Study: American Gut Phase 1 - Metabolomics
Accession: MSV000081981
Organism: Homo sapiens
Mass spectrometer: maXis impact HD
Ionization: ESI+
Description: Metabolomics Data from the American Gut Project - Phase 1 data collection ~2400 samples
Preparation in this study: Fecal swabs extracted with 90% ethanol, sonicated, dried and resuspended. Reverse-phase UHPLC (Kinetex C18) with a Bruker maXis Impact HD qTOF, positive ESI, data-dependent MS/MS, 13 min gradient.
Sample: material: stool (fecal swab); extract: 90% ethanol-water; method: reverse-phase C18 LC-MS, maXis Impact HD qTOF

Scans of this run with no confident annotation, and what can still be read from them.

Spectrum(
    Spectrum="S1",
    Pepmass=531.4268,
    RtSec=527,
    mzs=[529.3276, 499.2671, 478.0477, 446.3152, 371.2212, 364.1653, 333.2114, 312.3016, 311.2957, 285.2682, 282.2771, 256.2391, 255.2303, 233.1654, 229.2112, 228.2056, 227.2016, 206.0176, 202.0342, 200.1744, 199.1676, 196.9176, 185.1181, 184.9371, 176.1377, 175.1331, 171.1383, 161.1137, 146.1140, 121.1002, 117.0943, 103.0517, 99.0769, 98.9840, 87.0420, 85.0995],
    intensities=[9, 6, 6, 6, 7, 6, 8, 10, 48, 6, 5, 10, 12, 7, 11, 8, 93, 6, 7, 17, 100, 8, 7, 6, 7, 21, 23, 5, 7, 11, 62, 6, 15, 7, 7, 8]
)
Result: Tentative composition C30H59O7+. A better scan would help confirm this.

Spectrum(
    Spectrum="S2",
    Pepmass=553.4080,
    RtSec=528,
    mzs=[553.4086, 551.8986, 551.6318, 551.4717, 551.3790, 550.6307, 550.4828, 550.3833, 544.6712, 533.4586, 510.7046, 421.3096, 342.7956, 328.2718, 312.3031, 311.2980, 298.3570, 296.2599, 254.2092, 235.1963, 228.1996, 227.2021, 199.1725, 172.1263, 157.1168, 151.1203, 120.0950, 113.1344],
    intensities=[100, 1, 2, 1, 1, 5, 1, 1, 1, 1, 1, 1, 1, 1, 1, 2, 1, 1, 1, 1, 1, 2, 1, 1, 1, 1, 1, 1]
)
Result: Tentative composition C30H58NaO7+. A better scan would help confirm this.

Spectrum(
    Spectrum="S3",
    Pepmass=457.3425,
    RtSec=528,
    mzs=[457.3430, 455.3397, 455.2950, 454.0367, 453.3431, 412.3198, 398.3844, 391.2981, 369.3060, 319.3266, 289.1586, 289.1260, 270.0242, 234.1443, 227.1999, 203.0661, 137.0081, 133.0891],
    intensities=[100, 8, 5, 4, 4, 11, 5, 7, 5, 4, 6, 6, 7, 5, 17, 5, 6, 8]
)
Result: Tentative composition C24H51NaO4P+. A better scan would help confirm this.

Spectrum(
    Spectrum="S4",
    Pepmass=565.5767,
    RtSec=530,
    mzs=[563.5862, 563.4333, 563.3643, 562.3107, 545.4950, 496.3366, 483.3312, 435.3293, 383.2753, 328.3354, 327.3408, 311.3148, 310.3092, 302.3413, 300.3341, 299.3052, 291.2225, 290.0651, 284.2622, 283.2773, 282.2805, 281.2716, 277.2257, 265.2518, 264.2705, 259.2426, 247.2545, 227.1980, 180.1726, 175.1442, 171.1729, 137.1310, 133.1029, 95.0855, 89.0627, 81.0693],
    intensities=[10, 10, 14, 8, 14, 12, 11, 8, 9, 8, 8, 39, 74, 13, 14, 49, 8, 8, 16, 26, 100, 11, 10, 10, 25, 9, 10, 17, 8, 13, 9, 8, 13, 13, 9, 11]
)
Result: Low-mass fragments fit 95.0855 C7H11+, 81.0693 C6H9+. Formula: undetermined. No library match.

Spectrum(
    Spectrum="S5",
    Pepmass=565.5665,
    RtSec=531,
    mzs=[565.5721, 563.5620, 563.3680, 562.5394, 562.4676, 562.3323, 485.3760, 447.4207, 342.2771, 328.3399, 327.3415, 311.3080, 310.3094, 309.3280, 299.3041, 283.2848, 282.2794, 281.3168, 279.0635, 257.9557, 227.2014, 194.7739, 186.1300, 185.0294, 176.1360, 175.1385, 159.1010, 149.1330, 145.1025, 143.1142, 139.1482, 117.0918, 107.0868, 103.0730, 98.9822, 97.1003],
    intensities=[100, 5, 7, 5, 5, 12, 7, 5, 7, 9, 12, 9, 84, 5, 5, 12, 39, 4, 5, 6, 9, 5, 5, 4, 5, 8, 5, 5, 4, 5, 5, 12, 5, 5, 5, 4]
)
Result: Low-mass fragments fit 149.1330 C11H17+, 139.1482 C10H19+, 117.0918 C6H13O2+, 97.1003 C7H13+. Ranked ion formulas (unconfirmed): C36H73N2O2+ 0.29. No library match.

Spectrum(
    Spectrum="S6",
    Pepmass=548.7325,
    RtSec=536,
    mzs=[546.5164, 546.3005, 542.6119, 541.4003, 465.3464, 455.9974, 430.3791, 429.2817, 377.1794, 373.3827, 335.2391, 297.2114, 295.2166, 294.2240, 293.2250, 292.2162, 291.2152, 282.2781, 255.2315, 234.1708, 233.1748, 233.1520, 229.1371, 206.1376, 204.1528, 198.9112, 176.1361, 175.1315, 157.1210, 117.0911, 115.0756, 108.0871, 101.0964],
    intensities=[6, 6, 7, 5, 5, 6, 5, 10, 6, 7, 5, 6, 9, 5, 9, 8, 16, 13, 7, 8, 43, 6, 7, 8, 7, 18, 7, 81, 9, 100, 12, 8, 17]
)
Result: Low-mass fragments fit 117.0911 C6H13O2+, 115.0756 C6H11O2+, 101.0964 C6H13O+. Formula: undetermined. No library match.

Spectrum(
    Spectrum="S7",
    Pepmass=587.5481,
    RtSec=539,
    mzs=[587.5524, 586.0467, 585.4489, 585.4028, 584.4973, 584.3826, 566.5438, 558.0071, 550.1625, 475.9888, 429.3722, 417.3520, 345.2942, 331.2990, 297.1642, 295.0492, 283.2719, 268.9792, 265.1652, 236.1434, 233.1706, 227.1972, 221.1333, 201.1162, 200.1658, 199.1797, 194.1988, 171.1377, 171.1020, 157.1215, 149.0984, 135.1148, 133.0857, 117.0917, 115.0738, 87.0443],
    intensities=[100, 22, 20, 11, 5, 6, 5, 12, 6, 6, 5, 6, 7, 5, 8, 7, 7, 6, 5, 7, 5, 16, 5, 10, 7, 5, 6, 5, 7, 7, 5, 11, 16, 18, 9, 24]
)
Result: Low-mass fragments fit 171.1020 C9H15O3+, 117.0917 C6H13O2+, 87.0443 C4H7O2+. Formula: undetermined. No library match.

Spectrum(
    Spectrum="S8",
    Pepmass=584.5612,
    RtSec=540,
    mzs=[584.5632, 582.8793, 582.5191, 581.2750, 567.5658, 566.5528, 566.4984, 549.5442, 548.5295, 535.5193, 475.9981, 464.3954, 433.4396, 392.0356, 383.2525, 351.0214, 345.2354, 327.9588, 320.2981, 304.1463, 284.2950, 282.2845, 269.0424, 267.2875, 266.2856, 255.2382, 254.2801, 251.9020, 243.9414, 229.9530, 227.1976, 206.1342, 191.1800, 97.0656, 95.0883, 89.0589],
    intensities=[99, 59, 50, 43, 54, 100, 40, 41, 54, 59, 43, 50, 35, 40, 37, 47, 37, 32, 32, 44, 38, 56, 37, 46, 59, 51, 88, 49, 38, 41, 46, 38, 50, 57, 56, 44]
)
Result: Tentative composition C36H74NO4+. Much of the strong signal is not assigned to this ion.

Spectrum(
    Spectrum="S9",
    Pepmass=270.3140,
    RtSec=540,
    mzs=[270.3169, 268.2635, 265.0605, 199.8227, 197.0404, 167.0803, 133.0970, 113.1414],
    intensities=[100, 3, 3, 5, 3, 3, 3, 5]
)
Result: Tentative composition C18H40N+. A better scan would help confirm this.

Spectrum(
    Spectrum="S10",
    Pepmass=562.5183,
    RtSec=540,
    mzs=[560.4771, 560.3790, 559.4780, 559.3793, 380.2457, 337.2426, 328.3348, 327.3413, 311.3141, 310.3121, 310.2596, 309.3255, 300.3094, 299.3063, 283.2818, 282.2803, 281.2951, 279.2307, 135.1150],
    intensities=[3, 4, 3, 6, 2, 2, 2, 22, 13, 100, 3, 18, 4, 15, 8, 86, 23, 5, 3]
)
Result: Composition C36H68NO3+; not identified further. A better scan would help confirm this.

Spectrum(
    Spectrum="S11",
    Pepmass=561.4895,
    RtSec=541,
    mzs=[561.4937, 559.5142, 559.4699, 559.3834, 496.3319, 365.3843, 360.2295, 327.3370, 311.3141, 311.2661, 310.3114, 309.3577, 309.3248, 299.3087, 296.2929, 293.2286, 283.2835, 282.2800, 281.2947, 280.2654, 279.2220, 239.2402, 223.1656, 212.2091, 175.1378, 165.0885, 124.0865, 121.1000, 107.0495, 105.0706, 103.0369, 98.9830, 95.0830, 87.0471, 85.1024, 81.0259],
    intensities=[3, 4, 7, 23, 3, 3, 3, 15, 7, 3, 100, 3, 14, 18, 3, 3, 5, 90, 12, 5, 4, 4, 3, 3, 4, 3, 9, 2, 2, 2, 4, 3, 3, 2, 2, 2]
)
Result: Tentative composition C36H65O4+. A better scan would help confirm this. Much of the strong signal is not assigned to this ion.

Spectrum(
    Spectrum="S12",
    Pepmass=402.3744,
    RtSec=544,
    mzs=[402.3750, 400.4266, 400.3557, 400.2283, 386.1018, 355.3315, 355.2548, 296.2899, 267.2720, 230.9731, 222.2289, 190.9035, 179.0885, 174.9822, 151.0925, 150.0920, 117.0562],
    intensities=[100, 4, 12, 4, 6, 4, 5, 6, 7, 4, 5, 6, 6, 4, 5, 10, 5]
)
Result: Tentative composition C27H48NO+. A better scan would help confirm this.

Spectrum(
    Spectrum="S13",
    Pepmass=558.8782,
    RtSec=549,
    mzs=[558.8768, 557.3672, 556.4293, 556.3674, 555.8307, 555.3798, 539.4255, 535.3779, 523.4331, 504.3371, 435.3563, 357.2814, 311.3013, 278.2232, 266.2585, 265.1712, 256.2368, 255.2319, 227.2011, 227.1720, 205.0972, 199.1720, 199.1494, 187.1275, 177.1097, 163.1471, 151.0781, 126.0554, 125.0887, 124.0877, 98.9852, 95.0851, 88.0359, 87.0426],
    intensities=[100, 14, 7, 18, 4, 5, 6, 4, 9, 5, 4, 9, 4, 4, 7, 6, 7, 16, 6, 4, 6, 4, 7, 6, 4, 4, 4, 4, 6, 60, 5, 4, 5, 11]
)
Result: Low-mass fragments fit 163.1471 C12H19+, 126.0554 C6H8NO2+, 95.0851 C7H11+. Formula: undetermined. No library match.

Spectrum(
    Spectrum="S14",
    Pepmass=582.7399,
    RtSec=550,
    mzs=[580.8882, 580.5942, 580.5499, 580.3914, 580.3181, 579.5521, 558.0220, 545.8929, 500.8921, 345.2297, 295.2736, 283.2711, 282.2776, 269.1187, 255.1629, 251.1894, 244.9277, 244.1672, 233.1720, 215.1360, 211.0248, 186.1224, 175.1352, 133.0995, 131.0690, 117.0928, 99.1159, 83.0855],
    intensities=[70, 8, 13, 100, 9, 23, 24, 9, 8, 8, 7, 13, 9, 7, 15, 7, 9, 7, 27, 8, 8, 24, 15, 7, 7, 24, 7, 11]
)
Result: Low-mass fragments fit 99.1159 C7H15+, 83.0855 C6H11+. Formula: undetermined. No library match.

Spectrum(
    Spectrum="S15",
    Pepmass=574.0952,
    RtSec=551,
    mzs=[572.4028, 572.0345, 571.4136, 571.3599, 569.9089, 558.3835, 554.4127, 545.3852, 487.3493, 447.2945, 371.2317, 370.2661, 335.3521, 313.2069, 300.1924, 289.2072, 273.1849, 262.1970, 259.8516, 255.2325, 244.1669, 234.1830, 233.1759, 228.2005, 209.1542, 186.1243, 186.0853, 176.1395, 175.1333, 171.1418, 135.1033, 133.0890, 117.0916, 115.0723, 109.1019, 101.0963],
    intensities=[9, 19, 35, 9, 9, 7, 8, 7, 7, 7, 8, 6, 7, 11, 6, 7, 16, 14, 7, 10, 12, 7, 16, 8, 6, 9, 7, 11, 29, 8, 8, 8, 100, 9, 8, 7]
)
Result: Low-mass fragments fit 117.0916 C6H13O2+, 109.1019 C8H13+, 101.0963 C6H13O+. Formula: undetermined. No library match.

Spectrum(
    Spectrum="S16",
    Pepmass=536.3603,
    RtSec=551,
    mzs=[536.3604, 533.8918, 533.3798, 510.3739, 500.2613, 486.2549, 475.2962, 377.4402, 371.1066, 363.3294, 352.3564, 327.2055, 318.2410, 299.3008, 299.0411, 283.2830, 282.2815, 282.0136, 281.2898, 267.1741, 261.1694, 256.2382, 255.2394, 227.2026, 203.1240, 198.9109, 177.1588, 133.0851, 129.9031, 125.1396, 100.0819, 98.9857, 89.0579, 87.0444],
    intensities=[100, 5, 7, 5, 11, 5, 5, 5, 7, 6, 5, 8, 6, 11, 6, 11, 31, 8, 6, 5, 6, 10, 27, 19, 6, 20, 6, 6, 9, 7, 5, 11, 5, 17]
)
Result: Tentative composition C30H50NO7+. The call may need more than this one scan.
